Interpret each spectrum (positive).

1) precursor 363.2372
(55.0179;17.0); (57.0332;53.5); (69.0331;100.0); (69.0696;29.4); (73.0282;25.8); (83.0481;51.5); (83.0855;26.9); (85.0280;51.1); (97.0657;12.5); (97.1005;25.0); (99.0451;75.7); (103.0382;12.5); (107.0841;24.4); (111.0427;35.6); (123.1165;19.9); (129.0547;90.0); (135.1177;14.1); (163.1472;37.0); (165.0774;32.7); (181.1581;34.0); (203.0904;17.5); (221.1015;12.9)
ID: Tentative composition C18H35O7+. tR 7.4 min.
Chance of each structure for C18H34O7 [M+H]+: CCCCCCCCCCCC(=O)OC1OC(CO)C(O)C(O)C1O, p=0.21 | something else, p=0.79
Annotated peaks: m/z 55.0179 C3H3O+ | m/z 57.0332 C3H5O+ | m/z 69.0331 C4H5O+ | m/z 69.0696 C5H9+ | m/z 73.0282 C3H5O2+ | m/z 83.0481 C5H7O+ | m/z 83.0855 C6H11+ | m/z 85.0280 C4H5O2+ | m/z 97.1005 C7H13+ | m/z 103.0382 C4H7O3+ | m/z 123.1165 C9H15+ | m/z 129.0547 C6H9O3+ | m/z 163.1472 C12H19+ | m/z 181.1581 C12H21O+ | m/z 203.0904 C9H15O5+ | m/z 221.1015 C9H17O6+

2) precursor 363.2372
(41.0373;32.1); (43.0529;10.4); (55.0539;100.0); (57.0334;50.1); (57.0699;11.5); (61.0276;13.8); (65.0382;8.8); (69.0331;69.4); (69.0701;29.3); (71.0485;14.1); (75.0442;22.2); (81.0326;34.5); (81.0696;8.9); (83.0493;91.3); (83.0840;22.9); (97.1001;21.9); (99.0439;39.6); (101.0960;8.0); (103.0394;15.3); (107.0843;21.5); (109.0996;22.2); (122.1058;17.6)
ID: Tentative composition C18H35O7+. tR 7.4 min.
Annotated peaks: m/z 55.0539 C4H7+ | m/z 57.0334 C3H5O+ | m/z 57.0699 C4H9+ | m/z 61.0276 C2H5O2+ | m/z 65.0382 C5H5+ | m/z 69.0331 C4H5O+ | m/z 69.0701 C5H9+ | m/z 71.0485 C4H7O+ | m/z 75.0442 C3H7O2+ | m/z 81.0326 C5H5O+ | m/z 81.0696 C6H9+ | m/z 83.0493 C5H7O+ | m/z 97.1001 C7H13+ | m/z 99.0439 C5H7O2+ | m/z 101.0960 C6H13O+ | m/z 103.0394 C4H7O3+ | m/z 107.0843 C8H11+

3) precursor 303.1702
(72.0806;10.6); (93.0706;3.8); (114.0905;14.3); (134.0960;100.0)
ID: Tentative composition C17H23N2O3+. tR 7.5 min.
Annotated peaks: m/z 72.0806 C4H10N+ | m/z 114.0905 C6H12NO+ | m/z 134.0960 C9H12N+

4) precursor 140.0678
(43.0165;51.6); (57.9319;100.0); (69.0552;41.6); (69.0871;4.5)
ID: Tentative composition C5H11NNaO2+. This scan alone may not settle the call. Much of the strong signal is not assigned to this ion. tR 7.5 min.

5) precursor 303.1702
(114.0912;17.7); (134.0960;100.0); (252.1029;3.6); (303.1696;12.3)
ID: Tentative composition C17H23N2O3+. tR 7.6 min.
Annotated peaks: m/z 114.0912 C6H12NO+ | m/z 134.0960 C9H12N+ | m/z 303.1696 precursor

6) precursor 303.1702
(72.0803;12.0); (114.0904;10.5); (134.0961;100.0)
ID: Tentative composition C17H23N2O3+. tR 7.6 min.
Annotated peaks: m/z 72.0803 C4H10N+ | m/z 114.0904 C6H12NO+ | m/z 134.0961 C9H12N+

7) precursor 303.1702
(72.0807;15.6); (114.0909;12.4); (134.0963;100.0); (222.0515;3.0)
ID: Tentative composition C17H23N2O3+. tR 7.7 min.
Annotated peaks: m/z 72.0807 C4H10N+ | m/z 114.0909 C6H12NO+ | m/z 134.0963 C9H12N+

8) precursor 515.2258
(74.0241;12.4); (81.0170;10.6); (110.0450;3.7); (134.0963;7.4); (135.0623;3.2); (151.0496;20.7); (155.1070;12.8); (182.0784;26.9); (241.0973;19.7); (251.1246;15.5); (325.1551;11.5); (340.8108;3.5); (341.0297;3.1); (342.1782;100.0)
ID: By mass alone: 155.1070 C9H15O2+, 134.0963 C9H12N+, 74.0241 C2H4NO2+. tR 7.7 min.

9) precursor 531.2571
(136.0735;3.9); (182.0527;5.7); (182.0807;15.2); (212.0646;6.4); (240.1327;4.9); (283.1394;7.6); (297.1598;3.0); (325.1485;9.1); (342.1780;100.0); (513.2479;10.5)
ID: Formula candidates: C28H36N4NaO5+ (score 0.11, explains 93%). Mass differences fit H2O to 513.2479. tR 7.7 min.

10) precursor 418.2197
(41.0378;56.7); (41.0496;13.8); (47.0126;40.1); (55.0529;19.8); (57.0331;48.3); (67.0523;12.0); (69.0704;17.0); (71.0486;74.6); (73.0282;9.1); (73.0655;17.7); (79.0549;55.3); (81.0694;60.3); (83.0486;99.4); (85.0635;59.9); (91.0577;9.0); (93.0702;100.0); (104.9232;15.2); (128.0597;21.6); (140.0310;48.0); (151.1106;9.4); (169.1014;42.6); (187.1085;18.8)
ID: Ion C21H33NNaO6+, likely [M+Na]+ of C21H33NO6; structure open. Class: Carboxylic acids and derivatives. This scan alone may not settle the call. tR 7.7 min.
Annotated peaks: m/z 41.0378 C3H5+ | m/z 47.0126 CH3O2+ | m/z 57.0331 C3H5O+ | m/z 69.0704 C5H9+ | m/z 71.0486 C4H7O+ | m/z 73.0282 C3H5O2+ | m/z 73.0655 C4H9O+ | m/z 79.0549 C6H7+ | m/z 81.0694 C6H9+ | m/z 83.0486 C5H7O+ | m/z 93.0702 C7H9+ | m/z 140.0310 C4H7NNaO3+ | m/z 151.1106 C10H15O+ | m/z 169.1014 C13H13+ | m/z 187.1085 C11H16NaO+

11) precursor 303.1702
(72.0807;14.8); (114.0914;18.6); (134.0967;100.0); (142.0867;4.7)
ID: Tentative composition C17H23N2O3+. tR 7.7 min.
Annotated peaks: m/z 72.0807 C4H10N+ | m/z 114.0914 C6H12NO+ | m/z 134.0967 C9H12N+ | m/z 142.0867 C7H12NO2+

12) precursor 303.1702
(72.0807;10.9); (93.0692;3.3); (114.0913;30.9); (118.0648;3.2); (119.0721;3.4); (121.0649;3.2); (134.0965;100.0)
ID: Tentative composition C17H23N2O3+. tR 7.8 min.
Annotated peaks: m/z 72.0807 C4H10N+ | m/z 114.0913 C6H12NO+ | m/z 134.0965 C9H12N+

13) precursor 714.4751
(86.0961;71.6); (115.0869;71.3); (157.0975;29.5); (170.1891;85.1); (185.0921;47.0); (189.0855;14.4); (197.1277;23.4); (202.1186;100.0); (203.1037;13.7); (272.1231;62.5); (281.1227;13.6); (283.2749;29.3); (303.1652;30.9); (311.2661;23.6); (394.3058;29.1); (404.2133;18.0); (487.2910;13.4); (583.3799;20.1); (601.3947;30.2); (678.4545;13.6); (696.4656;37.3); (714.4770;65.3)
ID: Mass differences fit H2O to 696.4656, 2 H2O to 678.4545. By mass alone: 170.1891 C11H24N+, 115.0869 C5H11N2O+, 86.0961 C5H12N+. Often a marker: 86.0961 (leucine or isoleucine immonium); isomers are possible. tR 7.8 min.

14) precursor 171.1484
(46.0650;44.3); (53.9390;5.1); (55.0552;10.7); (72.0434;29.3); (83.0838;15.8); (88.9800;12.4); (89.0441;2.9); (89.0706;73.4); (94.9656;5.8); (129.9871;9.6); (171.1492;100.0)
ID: Ion C9H19N2O+, likely [M+H]+ of C9H18N2O; structure open. Class: Organic carbonic acids and derivatives. This scan alone may not settle the call. tR 7.8 min.
Chance of each structure for C9H18N2O [M+H]+: 3-Cyclohexyl-1,1-dimethylurea, CN(C)C(=O)NC1CCCCC1, p=0.35 | something else, p=0.65
Annotated peaks: m/z 46.0650 C2H8N+ | m/z 72.0434 C3H6NO+ | m/z 89.0706 C3H9N2O+ | m/z 171.1492 precursor

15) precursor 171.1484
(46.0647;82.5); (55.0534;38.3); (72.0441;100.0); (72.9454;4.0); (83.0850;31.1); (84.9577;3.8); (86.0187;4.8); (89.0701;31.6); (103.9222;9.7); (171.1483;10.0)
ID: [M+H]+ of C9H18N2O, probably 3-Cyclohexyl-1,1-dimethylurea, CN(C)C(=O)NC1CCCCC1. Class: Organic carbonic acids and derivatives. tR 7.8 min.
Chance of each structure for C9H18N2O [M+H]+: 3-Cyclohexyl-1,1-dimethylurea, CN(C)C(=O)NC1CCCCC1, p=0.74 | something else, p=0.26
Annotated peaks: m/z 46.0647 C2H8N+ | m/z 55.0534 C4H7+ | m/z 72.0441 C3H6NO+ | m/z 83.0850 C6H11+ (piece *C1CCCCC1) | m/z 89.0701 C3H9N2O+ | m/z 171.1483 precursor

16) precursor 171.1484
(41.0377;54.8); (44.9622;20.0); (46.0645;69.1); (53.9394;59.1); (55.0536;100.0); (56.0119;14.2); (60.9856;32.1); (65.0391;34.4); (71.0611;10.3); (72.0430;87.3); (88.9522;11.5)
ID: [M+H]+ of C9H18N2O, probably 3-Cyclohexyl-1,1-dimethylurea, CN(C)C(=O)NC1CCCCC1. Class: Organic carbonic acids and derivatives. This scan alone may not settle the call. tR 7.8 min.
Chance of each structure for C9H18N2O [M+H]+: 3-Cyclohexyl-1,1-dimethylurea, CN(C)C(=O)NC1CCCCC1, p=0.86 | something else, p=0.14
Annotated peaks: m/z 41.0377 C3H5+ | m/z 46.0645 C2H8N+ | m/z 55.0536 C4H7+ | m/z 56.0119 C2H2NO+ | m/z 65.0391 C5H5+ | m/z 71.0611 C3H7N2+

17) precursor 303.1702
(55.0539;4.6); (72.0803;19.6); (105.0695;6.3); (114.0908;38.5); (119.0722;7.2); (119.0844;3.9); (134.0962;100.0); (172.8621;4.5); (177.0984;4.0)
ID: Tentative composition C17H23N2O3+. tR 7.8 min.
Annotated peaks: m/z 55.0539 C4H7+ | m/z 72.0803 C4H10N+ | m/z 105.0695 C8H9+ | m/z 114.0908 C6H12NO+ | m/z 134.0962 C9H12N+

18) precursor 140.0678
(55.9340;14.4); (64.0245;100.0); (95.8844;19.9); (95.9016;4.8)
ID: Tentative composition C5H11NNaO2+. This scan alone may not settle the call. Much of the strong signal is not assigned to this ion. tR 7.8 min.

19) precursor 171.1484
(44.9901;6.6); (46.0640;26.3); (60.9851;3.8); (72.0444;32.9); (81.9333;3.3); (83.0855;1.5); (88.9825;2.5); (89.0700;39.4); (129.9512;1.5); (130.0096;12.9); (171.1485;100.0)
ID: Ion C9H19N2O+, likely [M+H]+ of C9H18N2O; structure open. This scan alone may not settle the call. tR 7.8 min.
Chance of each structure for C9H18N2O [M+H]+: 3-Cyclohexyl-1,1-dimethylurea, CN(C)C(=O)NC1CCCCC1, p=0.35 | something else, p=0.65
Annotated peaks: m/z 46.0640 C2H8N+ | m/z 72.0444 C3H6NO+ | m/z 89.0700 C3H9N2O+ | m/z 171.1485 precursor

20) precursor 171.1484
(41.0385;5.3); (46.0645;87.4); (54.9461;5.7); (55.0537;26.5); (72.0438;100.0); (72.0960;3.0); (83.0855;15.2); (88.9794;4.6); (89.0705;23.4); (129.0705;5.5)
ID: [M+H]+ of C9H18N2O, probably 3-Cyclohexyl-1,1-dimethylurea, CN(C)C(=O)NC1CCCCC1. tR 7.9 min.
Chance of each structure for C9H18N2O [M+H]+: 3-Cyclohexyl-1,1-dimethylurea, CN(C)C(=O)NC1CCCCC1, p=0.74 | something else, p=0.26
Annotated peaks: m/z 41.0385 C3H5+ | m/z 46.0645 C2H8N+ | m/z 55.0537 C4H7+ | m/z 72.0438 C3H6NO+ | m/z 83.0855 C6H11+ (piece *C1CCCCC1) | m/z 89.0705 C3H9N2O+

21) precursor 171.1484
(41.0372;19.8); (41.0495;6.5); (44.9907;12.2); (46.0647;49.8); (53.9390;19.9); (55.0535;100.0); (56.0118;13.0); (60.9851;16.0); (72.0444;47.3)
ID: [M+H]+ of C9H18N2O, probably 3-Cyclohexyl-1,1-dimethylurea, CN(C)C(=O)NC1CCCCC1. Class: Organic carbonic acids and derivatives. This scan alone may not settle the call. tR 7.9 min.
Chance of each structure for C9H18N2O [M+H]+: 3-Cyclohexyl-1,1-dimethylurea, CN(C)C(=O)NC1CCCCC1, p=0.86 | something else, p=0.14
Annotated peaks: m/z 46.0647 C2H8N+ | m/z 55.0535 C4H7+ | m/z 72.0444 C3H6NO+

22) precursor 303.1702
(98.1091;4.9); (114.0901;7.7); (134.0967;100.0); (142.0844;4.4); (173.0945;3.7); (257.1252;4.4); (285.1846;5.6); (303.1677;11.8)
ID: Ion C17H23N2O3+, likely [M+H-H2O]+ of C17H24N2O4; structure open. This scan alone may not settle the call. tR 7.9 min.
Chance of each structure for C17H24N2O4 [M+H-H2O]+: CC(=O)NC(C(=O)N(C)C(Cc1ccccc1)C(=O)O)C(C)C (in silico), p=0.17 | something else, p=0.83
Annotated peaks: m/z 114.0901 C6H12NO+ | m/z 134.0967 C9H12N+ | m/z 303.1677 precursor

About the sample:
Species: Aspergillus section Flavi
Mass spectrometer: Agilent Quadrupole Time-of-Flight LC/MS
Sample: extract: isopropanol:ethyl acetate (1:3) with 1% formic acid; time: 7 days; medium: Czapek yeast agar (CYA); material: agar culture plugs
Study: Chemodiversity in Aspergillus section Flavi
